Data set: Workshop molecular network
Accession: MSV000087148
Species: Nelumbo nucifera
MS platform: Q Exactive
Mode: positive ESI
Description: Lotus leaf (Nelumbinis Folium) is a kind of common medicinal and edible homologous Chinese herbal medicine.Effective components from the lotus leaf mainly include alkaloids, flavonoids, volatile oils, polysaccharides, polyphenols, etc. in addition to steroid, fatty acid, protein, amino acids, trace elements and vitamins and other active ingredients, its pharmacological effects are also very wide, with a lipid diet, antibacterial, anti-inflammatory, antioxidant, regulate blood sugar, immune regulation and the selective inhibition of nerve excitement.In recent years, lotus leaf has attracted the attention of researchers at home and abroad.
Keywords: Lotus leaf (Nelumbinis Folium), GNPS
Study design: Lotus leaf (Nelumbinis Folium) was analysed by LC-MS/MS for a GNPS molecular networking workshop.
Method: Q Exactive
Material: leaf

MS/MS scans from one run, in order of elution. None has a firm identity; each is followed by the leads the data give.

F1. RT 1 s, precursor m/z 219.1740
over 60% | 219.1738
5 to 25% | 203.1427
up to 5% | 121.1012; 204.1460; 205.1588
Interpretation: Ion C15H23O+, likely [M+H]+ of C15H22O; structure open. (p = 0.79).
Annotated peaks: m/z 121.1012 C9H13+ (C6H10O lost); m/z 203.1427 C14H19O+ (CH4 lost); m/z 205.1588 C14H21O+ (CH2 lost); m/z 219.1738 C15H23O+ precursor
Candidates for C15H22O [M+H]+, with the chance of each: 2,2,3,4,5,6,7-heptamethyl-4H-1-benzofuran, CC1=C2OC(C)(C)C(C)=C2C(C)C(C)=C1C: 8%; C=C1C(O)CC2C3C(C(C)C)C=CC2(C)C13 (in silico): 7%; 3,4,4a,8,8-pentamethyl-6,7-dihydro-5H-naphthalen-2-one, CC1=C(C)C2(C)CCCC(C)(C)C2=CC1=O: 7%; something else: 78%

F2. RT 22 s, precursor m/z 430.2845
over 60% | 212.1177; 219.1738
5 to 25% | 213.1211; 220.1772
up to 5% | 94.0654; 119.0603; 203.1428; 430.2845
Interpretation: Tentative composition C28H36N3O+. (p = 0.63).
Annotated peaks: m/z 212.1177 C13H14N3+; m/z 219.1738 C15H23O+; m/z 430.2845 C28H36N3O+ precursor
Candidates for C28H35N3O [M+H]+, with the chance of each: CC(C)(C)c1cc(CNC(=Nc2ccccc2)Nc2ccccc2)cc(C(C)(C)C)c1O (in silico): 13%; something else: 87%

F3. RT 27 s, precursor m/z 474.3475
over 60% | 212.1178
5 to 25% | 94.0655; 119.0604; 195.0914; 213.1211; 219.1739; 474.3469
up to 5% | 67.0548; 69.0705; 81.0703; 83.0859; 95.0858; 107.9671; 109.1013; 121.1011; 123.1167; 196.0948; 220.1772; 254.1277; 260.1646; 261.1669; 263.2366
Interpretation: Fragments with one fitting formula: 119.0604 C7H7N2+, 94.0655 C6H8N+.

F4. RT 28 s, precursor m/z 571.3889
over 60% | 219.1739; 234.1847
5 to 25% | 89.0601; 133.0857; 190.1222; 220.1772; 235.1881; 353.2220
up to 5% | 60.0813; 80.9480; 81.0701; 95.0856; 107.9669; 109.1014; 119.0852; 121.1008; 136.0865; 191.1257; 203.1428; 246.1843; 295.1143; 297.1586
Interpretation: Fragments with one fitting formula: 133.0857 C6H13O3+, 89.0601 C4H9O2+.

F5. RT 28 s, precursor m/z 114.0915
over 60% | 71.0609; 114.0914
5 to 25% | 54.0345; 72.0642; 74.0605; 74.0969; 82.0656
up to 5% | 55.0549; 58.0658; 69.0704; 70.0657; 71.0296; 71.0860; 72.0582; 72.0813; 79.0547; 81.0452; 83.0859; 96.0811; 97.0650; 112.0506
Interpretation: Ion C6H12NO+, likely [M+H]+ of C6H11NO; structure open. Much of the strong signal is not assigned to this ion.

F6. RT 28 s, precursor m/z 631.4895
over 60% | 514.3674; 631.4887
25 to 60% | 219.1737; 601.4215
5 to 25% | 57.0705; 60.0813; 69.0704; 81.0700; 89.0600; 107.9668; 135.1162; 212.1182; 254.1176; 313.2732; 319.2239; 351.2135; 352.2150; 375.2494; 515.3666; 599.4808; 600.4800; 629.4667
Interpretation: Fragments with one fitting formula: 89.0600 C4H9O2+, 81.0700 C6H9+, 60.0813 C3H10N+.

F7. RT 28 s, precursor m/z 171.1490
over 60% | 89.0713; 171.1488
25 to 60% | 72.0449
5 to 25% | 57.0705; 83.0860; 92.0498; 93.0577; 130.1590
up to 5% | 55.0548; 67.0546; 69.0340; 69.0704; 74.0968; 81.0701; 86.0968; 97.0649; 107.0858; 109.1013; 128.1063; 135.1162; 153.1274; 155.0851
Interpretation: Tentatively 3-Cyclohexyl-1,1-dimethylurea, CN(C)C(=O)NC1CCCCC1 (C9H18N2O, [M+H]+). (p = 0.63).
Annotated peaks: m/z 55.0548 C4H7+ (C5H12N2O lost); m/z 57.0705 C4H9+ (C5H10N2O lost); m/z 69.0704 C5H9+ (C4H10N2O lost); m/z 72.0449 C3H6NO+ (C6H13N lost); m/z 81.0701 C6H9+ (C3H10N2O lost); m/z 83.0860 C6H11+ (C3H8N2O lost); m/z 89.0713 C3H9N2O+ (C6H10 lost); m/z 92.0498 C6H6N+ (C3H13NO lost); m/z 109.1013 C8H13+ (CH6N2O lost); m/z 171.1488 C9H19N2O+ precursor
Candidates for C9H18N2O [M+H]+, with the chance of each: 3-Cyclohexyl-1,1-dimethylurea, CN(C)C(=O)NC1CCCCC1: 63%; something else: 37%

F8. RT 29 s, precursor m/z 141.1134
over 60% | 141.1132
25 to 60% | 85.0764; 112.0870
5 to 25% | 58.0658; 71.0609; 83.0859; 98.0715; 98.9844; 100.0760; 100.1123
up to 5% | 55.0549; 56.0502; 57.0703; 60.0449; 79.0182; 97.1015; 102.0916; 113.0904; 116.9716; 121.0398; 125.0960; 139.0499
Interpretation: Likely Methenamine, C1N2CN3CN1CN(C2)C3 (C6H12N4, [M+H]+). Likely class: Diazinanes. (p = 0.84).
Annotated peaks: m/z 55.0549 C4H7+ (C2H6N4 lost); m/z 56.0502 C3H6N+ (C3H7N3 lost); m/z 57.0703 C4H9+ (C2H4N4 lost); m/z 58.0658 C3H8N+ (C3H5N3 lost); m/z 71.0609 C3H7N2+ (C3H6N2 lost); m/z 85.0764 C4H9N2+ (C2H4N2 lost); m/z 98.0715 C4H8N3+ (C2H5N lost); m/z 112.0870 C5H10N3+ (CH3N lost); m/z 141.1132 C6H13N4+ precursor
Candidates for C6H12N4 [M+H]+, with the chance of each: Methenamine, C1N2CN3CN1CN(C2)C3: 84%; something else: 16%

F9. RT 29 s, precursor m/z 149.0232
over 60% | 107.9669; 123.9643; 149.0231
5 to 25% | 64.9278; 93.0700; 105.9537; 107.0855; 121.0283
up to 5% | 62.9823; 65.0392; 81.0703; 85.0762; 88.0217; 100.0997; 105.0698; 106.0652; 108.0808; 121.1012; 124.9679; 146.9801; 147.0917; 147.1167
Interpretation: Tentative composition C8H5O3+. Much of the strong signal is not assigned to this ion.

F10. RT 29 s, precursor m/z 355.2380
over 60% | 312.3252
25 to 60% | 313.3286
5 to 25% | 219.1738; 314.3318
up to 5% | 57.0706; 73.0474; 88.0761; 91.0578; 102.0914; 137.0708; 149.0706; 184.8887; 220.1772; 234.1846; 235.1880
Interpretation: Ion C22H31N2O2+, likely [M+H]+ of C22H30N2O2; structure open. Much of the strong signal is not assigned to this ion.

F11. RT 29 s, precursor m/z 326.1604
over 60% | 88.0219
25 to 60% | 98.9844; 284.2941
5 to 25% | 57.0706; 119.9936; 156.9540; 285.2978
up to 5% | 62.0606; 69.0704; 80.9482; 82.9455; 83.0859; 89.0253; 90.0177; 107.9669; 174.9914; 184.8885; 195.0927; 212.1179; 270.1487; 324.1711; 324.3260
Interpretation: [M+H]+ of C17H27NOS2; a weak lead is CN(C)C(=S)Sc1cc(C(C)(C)C)c(O)c(C(C)(C)C)c1 or something close to it. (p = 0.52).
Annotated peaks: m/z 57.0706 C4H9+; m/z 62.0606 C2H8NO+; m/z 88.0219 C3H6NS+; m/z 119.9936 C3H6NS2+
Candidates for C17H27NOS2 [M+H]+, with the chance of each: CN(C)C(=S)Sc1cc(C(C)(C)C)c(O)c(C(C)(C)C)c1: 41%; something else: 59%

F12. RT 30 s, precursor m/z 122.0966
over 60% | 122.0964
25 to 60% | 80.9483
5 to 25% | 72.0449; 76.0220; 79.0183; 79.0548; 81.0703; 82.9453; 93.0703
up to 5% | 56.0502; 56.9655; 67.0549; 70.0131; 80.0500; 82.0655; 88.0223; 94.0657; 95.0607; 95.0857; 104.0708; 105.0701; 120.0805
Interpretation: Tentative composition C8H12N+. This spectrum alone may not be enough to confirm it.

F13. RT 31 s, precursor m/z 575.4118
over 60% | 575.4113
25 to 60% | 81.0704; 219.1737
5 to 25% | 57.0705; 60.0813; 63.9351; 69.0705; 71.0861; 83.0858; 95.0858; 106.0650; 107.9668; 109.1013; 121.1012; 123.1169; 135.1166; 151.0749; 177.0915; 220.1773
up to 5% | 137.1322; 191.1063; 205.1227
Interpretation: Fragments with one fitting formula: 137.1322 C10H17+, 135.1166 C10H15+, 123.1169 C9H15+, 121.1012 C9H13+, 109.1013 C8H13+, 106.0650 C7H8N+, 95.0858 C7H11+, 83.0858 C6H11+, 81.0704 C6H9+, 71.0861 C5H11+.

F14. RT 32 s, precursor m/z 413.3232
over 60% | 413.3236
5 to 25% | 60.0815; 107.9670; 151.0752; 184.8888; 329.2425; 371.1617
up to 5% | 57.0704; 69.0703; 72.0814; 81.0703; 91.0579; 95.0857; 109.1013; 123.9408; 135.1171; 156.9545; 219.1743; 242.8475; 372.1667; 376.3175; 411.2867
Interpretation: Fragments with one fitting formula: 135.1171 C10H15+, 109.1013 C8H13+, 95.0857 C7H11+, 81.0703 C6H9+, 69.0703 C5H9+.

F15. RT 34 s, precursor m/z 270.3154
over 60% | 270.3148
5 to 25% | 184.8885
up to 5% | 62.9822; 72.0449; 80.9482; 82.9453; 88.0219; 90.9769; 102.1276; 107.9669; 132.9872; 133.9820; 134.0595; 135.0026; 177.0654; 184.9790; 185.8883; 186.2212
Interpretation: Ion formula C18H40N+; adduct and structure open.

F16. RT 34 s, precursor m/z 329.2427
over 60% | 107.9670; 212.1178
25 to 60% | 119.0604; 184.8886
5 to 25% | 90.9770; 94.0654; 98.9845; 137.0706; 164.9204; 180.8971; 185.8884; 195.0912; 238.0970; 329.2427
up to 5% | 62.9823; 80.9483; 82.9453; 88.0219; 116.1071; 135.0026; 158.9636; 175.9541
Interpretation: Fragments with one fitting formula: 119.0604 C7H7N2+, 94.0654 C6H8N+.

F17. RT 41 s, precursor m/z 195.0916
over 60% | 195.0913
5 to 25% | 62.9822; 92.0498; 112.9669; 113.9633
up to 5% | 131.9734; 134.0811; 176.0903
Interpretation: Tentative composition C13H11N2+.

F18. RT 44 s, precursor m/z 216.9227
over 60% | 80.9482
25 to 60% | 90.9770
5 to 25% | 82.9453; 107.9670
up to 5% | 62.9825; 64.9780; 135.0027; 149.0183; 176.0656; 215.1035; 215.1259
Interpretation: Reads as salt cluster ion (C2O2ClF3Na3+). (p = 0.97)

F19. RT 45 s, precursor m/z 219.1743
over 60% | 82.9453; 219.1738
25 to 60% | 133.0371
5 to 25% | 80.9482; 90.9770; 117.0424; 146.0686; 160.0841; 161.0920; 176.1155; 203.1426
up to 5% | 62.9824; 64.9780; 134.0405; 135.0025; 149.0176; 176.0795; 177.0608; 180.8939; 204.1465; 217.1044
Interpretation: Ion formula C15H23O+; adduct and structure open. This scan alone may not settle the call. Much of the strong signal is not assigned to this ion.

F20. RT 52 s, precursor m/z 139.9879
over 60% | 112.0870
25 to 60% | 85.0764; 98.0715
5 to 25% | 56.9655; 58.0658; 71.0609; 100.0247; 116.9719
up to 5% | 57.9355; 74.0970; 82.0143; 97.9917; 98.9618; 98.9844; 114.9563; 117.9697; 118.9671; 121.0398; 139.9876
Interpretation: Unknown.

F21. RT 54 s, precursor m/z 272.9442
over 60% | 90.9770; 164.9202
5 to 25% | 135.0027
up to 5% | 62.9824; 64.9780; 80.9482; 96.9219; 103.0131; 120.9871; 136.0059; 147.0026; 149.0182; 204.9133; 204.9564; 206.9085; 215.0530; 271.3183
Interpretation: Likely inorganic or metal-containing ion. (p = 0.80)

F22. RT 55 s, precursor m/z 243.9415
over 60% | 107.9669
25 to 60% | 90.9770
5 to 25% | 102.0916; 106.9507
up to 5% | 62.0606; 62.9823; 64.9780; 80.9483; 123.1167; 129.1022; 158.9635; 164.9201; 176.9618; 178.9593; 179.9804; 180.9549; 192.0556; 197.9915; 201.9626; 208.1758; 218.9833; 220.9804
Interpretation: Likely inorganic or metal-containing ion. (p = 0.80)
